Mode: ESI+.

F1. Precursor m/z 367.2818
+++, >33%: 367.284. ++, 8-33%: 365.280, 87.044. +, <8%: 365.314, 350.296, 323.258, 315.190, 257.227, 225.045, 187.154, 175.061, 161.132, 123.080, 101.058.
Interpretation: Best ion formula, uncertain: C20H40NaO4+. This scan alone may not settle the call. Retention 459 s.

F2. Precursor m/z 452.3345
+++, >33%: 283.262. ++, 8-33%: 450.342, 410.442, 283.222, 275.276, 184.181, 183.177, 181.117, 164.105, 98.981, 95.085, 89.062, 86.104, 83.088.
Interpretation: Best ion formula, uncertain: C26H46NO5+. This scan alone may not settle the call. Some main peaks are unassigned, so the spectrum may be mixed. Retention 459 s.

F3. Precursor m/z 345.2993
+++, >33%: 283.262 [C18H35O2+]. ++, 8-33%: 284.267, 239.241, 123.121, 98.106, 97.101 [C7H13+], 85.099. +, <8%: 285.263, 283.935, 283.190, 273.208, 240.779, 151.109.
Interpretation: Tentatively 2-(2-hydroxyethoxy)ethyl hexadecanoate, CCCCCCCCCCCCCCCC(=O)OCCOCCO or a related isomer (C20H40O4, [M+H]+). Likely class: Fatty Acyls. This scan alone may not settle the call. Estimated probability 0.62. Retention 459 s.
Possible structures for C20H40O4 [M+H]+ (probability): 2-(2-hydroxyethoxy)ethyl hexadecanoate, CCCCCCCCCCCCCCCC(=O)OCCOCCO, p=62%; other, p=38%

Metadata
Species: Homo sapiens
MS platform: maXis
Study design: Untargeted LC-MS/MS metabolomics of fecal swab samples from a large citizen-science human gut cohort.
Material: feces
Clinical group: unhealthy (not otherwise specified)
Extract: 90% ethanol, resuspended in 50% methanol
Project: AmericanGut3K dataset
